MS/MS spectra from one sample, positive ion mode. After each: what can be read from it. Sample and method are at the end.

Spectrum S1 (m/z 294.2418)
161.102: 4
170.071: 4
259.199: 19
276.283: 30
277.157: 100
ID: Ion formula probably C18H32NO2+. Much of the strong signal is not assigned to this ion. It comes off at 15.8 min.

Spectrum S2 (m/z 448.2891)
97.975: 9
121.100: 13
128.953: 94
129.018: 99 "C5H5O4+"
139.003: 43
142.015: 11
145.143: 12
147.118: 23 "C11H15+"
148.121: 14
149.962: 9
150.026: 14
157.013: 60 "C6H5O5+"
160.019: 10
171.154: 10
177.031: 18
185.080: 100 "C9H13O4+"
217.033: 25 "C8H9O7+"
224.056: 17 "C10H10NO5+"
259.012: 80
259.153: 36 "C13H23O5+"
260.016: 22
269.232: 10
282.215: 10
283.264: 10 "C18H35O2+"
303.836: 10
391.110: 12
392.111: 29
430.338: 16
ID: Ion formula probably C22H42NO8+. (p = 0.80). It comes off at 15.8 min.

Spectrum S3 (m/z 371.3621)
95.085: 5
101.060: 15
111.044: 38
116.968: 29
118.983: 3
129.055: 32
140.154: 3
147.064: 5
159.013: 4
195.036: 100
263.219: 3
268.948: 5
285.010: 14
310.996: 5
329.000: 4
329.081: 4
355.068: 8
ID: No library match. Formula: undetermined. Fragments with one fitting formula: 129.055 C6H9O3+, 111.044 C6H7O2+, 101.060 C5H9O2+. It comes off at 15.9 min.

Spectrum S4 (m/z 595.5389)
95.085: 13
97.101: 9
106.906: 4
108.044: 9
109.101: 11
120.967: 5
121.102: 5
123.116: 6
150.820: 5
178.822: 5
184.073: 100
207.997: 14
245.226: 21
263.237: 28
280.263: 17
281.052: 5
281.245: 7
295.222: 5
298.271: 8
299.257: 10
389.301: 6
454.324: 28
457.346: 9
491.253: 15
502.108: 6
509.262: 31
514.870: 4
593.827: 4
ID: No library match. Formula: undetermined. Fragments with one fitting formula: 123.116 C9H15+, 121.102 C9H13+, 109.101 C8H13+, 97.101 C7H13+, 95.085 C7H11+. It comes off at 16.0 min.

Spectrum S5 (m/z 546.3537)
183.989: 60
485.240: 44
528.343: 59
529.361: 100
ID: The ion is C28H53NO7P+. This scan alone may not settle the call. Much of the strong signal is not assigned to this ion. It comes off at 16.1 min.

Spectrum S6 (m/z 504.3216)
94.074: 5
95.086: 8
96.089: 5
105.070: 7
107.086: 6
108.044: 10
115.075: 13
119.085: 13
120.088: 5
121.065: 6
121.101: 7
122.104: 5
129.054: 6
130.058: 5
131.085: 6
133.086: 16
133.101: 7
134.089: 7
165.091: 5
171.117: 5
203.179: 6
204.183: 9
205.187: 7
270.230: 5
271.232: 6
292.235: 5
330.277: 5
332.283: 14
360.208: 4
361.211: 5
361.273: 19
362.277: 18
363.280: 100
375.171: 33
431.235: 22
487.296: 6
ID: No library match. Formula: undetermined. Fragments with one fitting formula: 133.101 C10H13+, 133.086 C6H13O3+, 131.085 C10H11+, 121.101 C9H13+, 121.065 C8H9O+, 119.085 C9H11+, 115.075 C6H11O2+, 107.086 C8H11+, 105.070 C8H9+, 95.086 C7H11+. Often a marker: 133.086 (polyethylene glycol unit); isomers are possible. It comes off at 16.1 min.

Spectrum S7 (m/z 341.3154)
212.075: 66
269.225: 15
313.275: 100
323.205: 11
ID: Ion formula probably C20H41N2O2+. Much of the strong signal is not assigned to this ion. It comes off at 16.2 min.

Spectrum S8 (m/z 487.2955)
121.065: 5 "C8H9O+"
133.086: 9
165.091: 6
170.115: 4
291.229: 3
292.234: 4
315.178: 9
316.182: 7
319.110: 15 "C17H20O4P+"
375.171: 100 "C21H28O4P+"
431.230: 8
435.322: 5
452.352: 11
453.336: 20
469.378: 5
470.362: 16
ID: Tentatively CC(C)(C)c1cc2c(c(C(C)(C)C)c1)OP(=O)(O)Oc1c(cc(C(C)(C)C)cc1C(C)(C)C)C2 (C29H43O4P, [M+H]+). (p = 0.59). It comes off at 16.2 min.
Chance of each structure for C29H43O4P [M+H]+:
  CC(C)(C)c1cc2c(c(C(C)(C)C)c1)OP(=O)(O)Oc1c(cc(C(C)(C)C)cc1C(C)(C)C)C2, p=0.59
  something else, p=0.41

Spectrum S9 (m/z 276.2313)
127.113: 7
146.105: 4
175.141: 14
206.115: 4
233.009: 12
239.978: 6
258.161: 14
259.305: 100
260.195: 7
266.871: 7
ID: The ion is C18H30NO+. This scan alone may not settle the call. Much of the strong signal is not assigned to this ion. It comes off at 16.3 min.

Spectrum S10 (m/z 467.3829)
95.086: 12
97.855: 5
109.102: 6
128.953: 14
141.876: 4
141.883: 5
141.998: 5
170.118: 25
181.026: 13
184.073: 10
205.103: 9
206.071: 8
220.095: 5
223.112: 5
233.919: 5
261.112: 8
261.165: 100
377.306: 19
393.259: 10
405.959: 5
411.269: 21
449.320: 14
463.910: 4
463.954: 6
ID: Ion formula probably C27H51N2O4+. This scan alone may not settle the call. Much of the strong signal is not assigned to this ion. It comes off at 16.3 min.

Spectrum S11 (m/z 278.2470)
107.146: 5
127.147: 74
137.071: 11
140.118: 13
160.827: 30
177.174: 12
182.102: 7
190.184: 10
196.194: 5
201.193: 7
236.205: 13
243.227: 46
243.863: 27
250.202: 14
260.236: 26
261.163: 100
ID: The ion is C18H32NO+. This scan alone may not settle the call. Much of the strong signal is not assigned to this ion. It comes off at 16.3 min.

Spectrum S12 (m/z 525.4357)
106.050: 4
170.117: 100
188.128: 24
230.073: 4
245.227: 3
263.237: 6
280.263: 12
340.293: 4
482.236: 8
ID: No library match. Tentative formulas, best first: C29H57N4O4+ (67% of fragment height). It comes off at 16.5 min.

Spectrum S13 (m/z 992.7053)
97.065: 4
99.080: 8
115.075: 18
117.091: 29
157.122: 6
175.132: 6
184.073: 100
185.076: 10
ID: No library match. Formula: undetermined. Fragments with one fitting formula: 117.091 C6H13O2+, 115.075 C6H11O2+, 99.080 C6H11O+. It comes off at 16.5 min.

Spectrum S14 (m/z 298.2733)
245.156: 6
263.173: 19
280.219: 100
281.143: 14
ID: The ion is C18H36NO2+. Much of the strong signal is not assigned to this ion. It comes off at 16.7 min.

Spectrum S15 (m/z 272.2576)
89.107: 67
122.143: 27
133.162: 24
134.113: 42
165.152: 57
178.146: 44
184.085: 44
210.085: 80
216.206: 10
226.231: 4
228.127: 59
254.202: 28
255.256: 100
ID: The ion is C16H34NO2+. Much of the strong signal is not assigned to this ion. It comes off at 16.9 min.

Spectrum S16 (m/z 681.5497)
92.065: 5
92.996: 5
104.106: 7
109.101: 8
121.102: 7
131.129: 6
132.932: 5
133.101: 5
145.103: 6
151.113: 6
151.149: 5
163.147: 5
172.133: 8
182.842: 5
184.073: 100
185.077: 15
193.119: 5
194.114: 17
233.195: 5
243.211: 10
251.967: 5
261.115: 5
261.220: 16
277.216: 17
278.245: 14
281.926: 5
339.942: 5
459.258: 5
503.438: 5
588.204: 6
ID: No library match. Formula: undetermined. Fragments with one fitting formula: 133.101 C10H13+, 131.129 C5H15N4+, 121.102 C9H13+, 109.101 C8H13+. It comes off at 16.9 min.

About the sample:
Source: Mus musculus
MS platform: LTQ Orbitrap Velos
Sample metadata: strain: C57BL/6J; method: LC-MS/MS lipidomics, positive mode, C18 150 mm; treatment: West Nile virus E218A mutant; extract: MPLEx chloroform/methanol, lipid phase; material: brain cortex; time: 6 days
Title: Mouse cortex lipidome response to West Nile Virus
Keywords: omics, lipidomics, WNV
